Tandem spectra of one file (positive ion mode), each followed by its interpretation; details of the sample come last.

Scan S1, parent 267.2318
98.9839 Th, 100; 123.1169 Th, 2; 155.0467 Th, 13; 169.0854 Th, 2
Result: Ion formula probably C17H31O2+. A better scan would help confirm this. Much of the strong signal is not assigned to this ion. The spectrum may be mixed. Elutes at 123 s. CE 30.

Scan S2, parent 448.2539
60.0807 Th, 43 "C3H10N+"; 85.0281 Th, 92 "C4H5O2+"; 88.1118 Th, 100 "C5H14N+"; 90.0341 Th, 40 "C6H4N+"; 97.0643 Th, 40 "C6H9O+"; 121.1014 Th, 44 "C9H13+"
Result: Ion formula probably C21H38NO9+. The spectrum may be mixed. Elutes at 124 s. CE 30.

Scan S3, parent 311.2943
73.8031 Th, 61; 85.6760 Th, 62; 109.1009 Th, 100 "C8H13+"; 115.5247 Th, 62; 123.1171 Th, 85 "C9H15+"; 137.1326 Th, 71 "C10H17+"; 190.3192 Th, 70
Result: Composition C20H39O2+; not identified further. The spectrum may be mixed. Elutes at 125 s. CE 30.

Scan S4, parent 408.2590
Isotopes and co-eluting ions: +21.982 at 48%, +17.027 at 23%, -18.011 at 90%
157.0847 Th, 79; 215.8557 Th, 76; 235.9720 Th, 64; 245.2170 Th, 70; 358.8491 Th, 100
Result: Ion formula probably C19H38NO8+. A better scan would help confirm this. Much of the strong signal is not assigned to this ion. Elutes at 126 s. CE 30.

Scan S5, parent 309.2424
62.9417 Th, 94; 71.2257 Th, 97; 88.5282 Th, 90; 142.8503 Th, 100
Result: Composition C19H33O3+; not identified further. A better scan would help confirm this. Much of the strong signal is not assigned to this ion. The spectrum may be mixed. Elutes at 127 s. CE 30.

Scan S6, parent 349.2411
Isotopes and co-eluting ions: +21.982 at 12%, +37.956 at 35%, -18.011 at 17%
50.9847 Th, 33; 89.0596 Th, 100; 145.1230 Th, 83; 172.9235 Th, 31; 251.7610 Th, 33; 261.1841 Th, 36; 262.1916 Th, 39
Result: Ion formula probably C17H34NO6+. The selected precursor is its M+1 isotope peak. Elutes at 127 s. CE 30.

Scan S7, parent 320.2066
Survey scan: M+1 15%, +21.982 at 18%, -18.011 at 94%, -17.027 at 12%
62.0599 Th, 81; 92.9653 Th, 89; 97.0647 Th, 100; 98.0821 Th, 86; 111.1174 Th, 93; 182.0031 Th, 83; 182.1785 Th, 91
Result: Composition C15H30NO6+; not identified further. A better scan would help confirm this. Elutes at 128 s. CE 30.

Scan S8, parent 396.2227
77.9947 Th, 34; 89.0595 Th, 100 "C4H9O2+"; 97.1010 Th, 39 "C7H13+"; 105.0338 Th, 72 "C7H5O+"; 132.9780 Th, 33; 133.0859 Th, 60 "C6H13O3+"; 283.9723 Th, 51
Result: Ion formula probably C17H34NO9+. This ion alone may not settle the call. The spectrum may be mixed. Elutes at 128 s. CE 30.

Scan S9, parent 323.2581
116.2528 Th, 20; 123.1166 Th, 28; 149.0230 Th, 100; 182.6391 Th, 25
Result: Ion formula probably C20H35O3+. The spectrum may be mixed. Elutes at 130 s. CE 30.

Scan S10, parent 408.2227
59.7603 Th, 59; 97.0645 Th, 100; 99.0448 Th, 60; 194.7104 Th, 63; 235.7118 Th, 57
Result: Ion formula probably C18H34NO9+. This ion alone may not settle the call. Much of the strong signal is not assigned to this ion. The spectrum may be mixed. Elutes at 130 s. CE 30.

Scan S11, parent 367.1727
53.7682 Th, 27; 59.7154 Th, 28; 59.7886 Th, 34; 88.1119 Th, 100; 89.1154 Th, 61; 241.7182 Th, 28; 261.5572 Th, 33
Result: Ion formula probably C17H28NaO7+. This ion alone may not settle the call. Much of the strong signal is not assigned to this ion. The spectrum may be mixed. Elutes at 130 s. CE 30.

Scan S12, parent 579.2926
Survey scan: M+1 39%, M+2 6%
184.0734 Th, 6; 229.9368 Th, 3; 301.0971 Th, 4; 301.1409 Th, 100 "C16H22NaO4+"; 302.1457 Th, 6
Result: Ion formula probably C32H44NaO8+. Elutes at 130 s. CE 30.

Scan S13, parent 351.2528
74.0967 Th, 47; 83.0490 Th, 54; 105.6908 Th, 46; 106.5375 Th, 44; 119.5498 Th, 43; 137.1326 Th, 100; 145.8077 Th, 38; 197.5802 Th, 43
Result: Ion formula probably C21H35O4+. Much of the strong signal is not assigned to this ion. The spectrum may be mixed. Elutes at 131 s. CE 30.

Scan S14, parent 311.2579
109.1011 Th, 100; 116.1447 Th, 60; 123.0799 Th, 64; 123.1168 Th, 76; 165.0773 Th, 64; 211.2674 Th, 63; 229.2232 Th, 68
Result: Ion formula probably C19H35O3+. May be an in-source fragment. The spectrum may be mixed. Elutes at 131 s. CE 30.

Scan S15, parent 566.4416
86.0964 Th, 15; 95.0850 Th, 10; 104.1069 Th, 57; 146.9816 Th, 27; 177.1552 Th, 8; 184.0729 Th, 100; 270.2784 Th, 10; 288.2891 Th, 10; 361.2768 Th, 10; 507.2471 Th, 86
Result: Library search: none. No formula scored well. Fragments with one fitting formula: 104.1069 C5H14NO+, 95.0850 C7H11+, 86.0964 C5H12N+. The spectrum may be mixed. Elutes at 133 s. CE 30.

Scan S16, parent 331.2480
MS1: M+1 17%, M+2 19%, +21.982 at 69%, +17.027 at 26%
101.0595 Th, 62 "C5H9O2+"; 111.0442 Th, 100 "C6H7O2+"; 129.0535 Th, 67 "C6H9O3+"; 187.8286 Th, 49; 201.1118 Th, 85 "C10H17O4+"
Result: Ion formula probably C18H35O5+. Elutes at 133 s. CE 30.

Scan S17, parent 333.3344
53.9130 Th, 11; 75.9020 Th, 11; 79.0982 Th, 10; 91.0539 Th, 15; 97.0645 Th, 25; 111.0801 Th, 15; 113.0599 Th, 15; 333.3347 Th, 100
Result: Composition C23H42N+; not identified further. The selected precursor is its M+1 isotope peak. Elutes at 133 s. CE 30.

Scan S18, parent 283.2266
83.0854 Th, 55 "C6H11+"; 109.1012 Th, 100 "C8H13+"; 123.0801 Th, 47 "C8H11O+"; 165.1642 Th, 63 "C12H21+"; 199.8015 Th, 41; 226.1013 Th, 45; 269.7890 Th, 40
Result: Ion formula probably C17H31O3+. The spectrum may be mixed. Elutes at 134 s. CE 30.
Chance of each structure for C17H30O3 [M+H]+: CCOC(=O)C1OC1(C)CCCC(C)CCC=C(C)C 0.10 | CC=CCCC(C)=CCCC(C)OC(=O)OCC(C)C 0.05 | 4-cyclohexyloxy-5-heptyloxolan-2-one, CCCCCCCC1OC(=O)CC1OC1CCCCC1 0.04 | [(4E)-5,9-dimethyldeca-4,8-dienyl] 2-methylpropyl carbonate, CC(C)=CCCC(C)=CCCCOC(=O)OCC(C)C 0.04 | not listed 0.77

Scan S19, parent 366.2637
88.1119 Th, 100 "C5H14N+"; 135.1185 Th, 9; 138.1318 Th, 7; 199.8574 Th, 7
Result: Ion formula probably C21H36NO4+. The spectrum may be mixed. Elutes at 134 s. CE 30.

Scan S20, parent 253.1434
115.4444 Th, 60; 121.1016 Th, 100 "C9H13+"; 137.1322 Th, 87 "C10H17+"; 193.1595 Th, 68
Result: Ion formula probably C14H21O4+. The spectrum may be mixed. Elutes at 134 s. CE 30.

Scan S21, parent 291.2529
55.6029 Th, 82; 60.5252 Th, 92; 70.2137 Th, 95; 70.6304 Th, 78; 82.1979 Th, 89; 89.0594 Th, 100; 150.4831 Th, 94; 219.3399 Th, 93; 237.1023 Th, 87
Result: Composition C16H35O4+; not identified further. A better scan would help confirm this. Much of the strong signal is not assigned to this ion. The spectrum may be mixed. Elutes at 135 s. CE 30.

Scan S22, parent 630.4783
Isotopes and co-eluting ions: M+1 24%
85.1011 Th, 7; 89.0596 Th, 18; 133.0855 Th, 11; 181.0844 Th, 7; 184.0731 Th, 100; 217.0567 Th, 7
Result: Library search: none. No formula scored well. Fragments with one fitting formula: 133.0855 C6H13O3+, 89.0596 C4H9O2+, 85.1011 C6H13+. Elutes at 136 s. CE 30.

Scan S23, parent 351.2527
83.0492 Th, 89 "C5H7O+"; 97.1017 Th, 37 "C7H13+"; 111.0800 Th, 39 "C7H11O+"; 121.1012 Th, 33 "C9H13+"; 123.0797 Th, 38 "C8H11O+"; 123.1167 Th, 50 "C9H15+"; 137.0963 Th, 37 "C9H13O+"; 137.1324 Th, 100 "C10H17+"; 181.0527 Th, 35; 183.1385 Th, 79 "C11H19O2+"
Result: Ion formula probably C21H35O4+. The spectrum may be mixed. Elutes at 137 s. CE 30.

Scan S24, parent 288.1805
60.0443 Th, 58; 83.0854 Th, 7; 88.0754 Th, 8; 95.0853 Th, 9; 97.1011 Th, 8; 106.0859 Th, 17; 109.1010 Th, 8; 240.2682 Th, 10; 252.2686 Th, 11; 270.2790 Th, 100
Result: Ion formula probably C14H26NO5+. A better scan would help confirm this. Much of the strong signal is not assigned to this ion. The spectrum may be mixed. Elutes at 138 s. CE 30.

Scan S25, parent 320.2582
62.0600 Th, 100 "C2H8NO+"; 76.0805 Th, 23; 113.0593 Th, 25 "C6H9O2+"; 121.1011 Th, 26 "C9H13+"; 212.2266 Th, 23
Result: Tentatively the lipid NAE 18:4 (C20H33NO2, [M+H]+). The spectrum may be mixed. Elutes at 138 s. CE 30.

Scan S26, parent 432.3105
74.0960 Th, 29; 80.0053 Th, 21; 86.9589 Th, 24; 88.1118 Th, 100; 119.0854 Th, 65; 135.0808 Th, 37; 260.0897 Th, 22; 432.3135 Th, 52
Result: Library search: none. No formula scored well. Fragments with one fitting formula: 119.0854 C9H11+, 88.1118 C5H14N+, 74.0960 C4H12N+. The spectrum may be mixed. Elutes at 139 s. CE 30.

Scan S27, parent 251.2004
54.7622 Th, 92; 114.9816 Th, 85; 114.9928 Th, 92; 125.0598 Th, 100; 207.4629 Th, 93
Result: Ion formula probably C16H27O2+. Much of the strong signal is not assigned to this ion. The spectrum may be mixed. Elutes at 139 s. CE 30.

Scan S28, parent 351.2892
69.0700 Th, 37 "C5H9+"; 83.0491 Th, 67 "C5H7O+"; 109.1007 Th, 39 "C8H13+"; 113.0593 Th, 32 "C6H9O2+"; 123.0807 Th, 42 "C8H11O+"; 123.1171 Th, 47 "C9H15+"; 135.1162 Th, 39 "C10H15+"; 137.1325 Th, 100 "C10H17+"; 158.0178 Th, 35; 183.1374 Th, 31 "C11H19O2+"
Result: Ion formula probably C22H39O3+. The spectrum may be mixed. Elutes at 140 s. CE 30.

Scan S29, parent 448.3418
59.0605 Th, 32; 88.1117 Th, 100 "C5H14N+"; 97.0645 Th, 29 "C6H9O+"; 99.0441 Th, 26 "C5H7O2+"; 101.0590 Th, 24 "C5H9O2+"; 111.0349 Th, 17; 448.3414 Th, 47 "C27H46NO4+ (precursor)"
Result: Composition C27H46NO4+; not identified further. A better scan would help confirm this. The spectrum may be mixed. Elutes at 140 s. CE 30.

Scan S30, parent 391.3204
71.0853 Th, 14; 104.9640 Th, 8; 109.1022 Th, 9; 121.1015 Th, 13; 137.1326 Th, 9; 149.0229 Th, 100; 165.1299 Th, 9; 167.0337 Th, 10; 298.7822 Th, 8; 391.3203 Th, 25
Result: Composition C25H43O3+; not identified further. A better scan would help confirm this. The spectrum may be mixed. Elutes at 142 s. CE 30.

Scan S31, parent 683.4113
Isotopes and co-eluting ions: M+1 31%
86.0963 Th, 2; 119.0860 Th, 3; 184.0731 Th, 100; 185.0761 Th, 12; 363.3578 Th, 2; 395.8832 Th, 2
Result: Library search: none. Candidate ion formulas, none certain: C35H59N2O11+ (76% of fragment height). Elutes at 142 s. CE 30.

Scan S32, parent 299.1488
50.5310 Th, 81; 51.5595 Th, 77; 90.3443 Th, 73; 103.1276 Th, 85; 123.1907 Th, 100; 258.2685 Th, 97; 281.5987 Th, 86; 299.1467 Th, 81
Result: Ion formula probably C15H23O6+. This ion alone may not settle the call. Much of the strong signal is not assigned to this ion. The spectrum may be mixed. Elutes at 142 s. CE 30.

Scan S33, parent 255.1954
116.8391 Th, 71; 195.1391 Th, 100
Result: Composition C15H27O3+; not identified further. A better scan would help confirm this. The spectrum may be mixed. Elutes at 144 s. CE 30.

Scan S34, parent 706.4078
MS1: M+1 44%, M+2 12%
86.0962 Th, 3; 184.0731 Th, 100 "C5H15NO4P+"; 706.4097 Th, 2 "C38H61NO9P+ (precursor)"
Result: Ion formula probably C38H61NO9P+. This ion alone may not settle the call. Elutes at 144 s. CE 30.

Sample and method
Instrument: Thermo Orbitrap ID-X Tribrid
Method: positive mode lipidomics, C18
Run type: pooled QC
Run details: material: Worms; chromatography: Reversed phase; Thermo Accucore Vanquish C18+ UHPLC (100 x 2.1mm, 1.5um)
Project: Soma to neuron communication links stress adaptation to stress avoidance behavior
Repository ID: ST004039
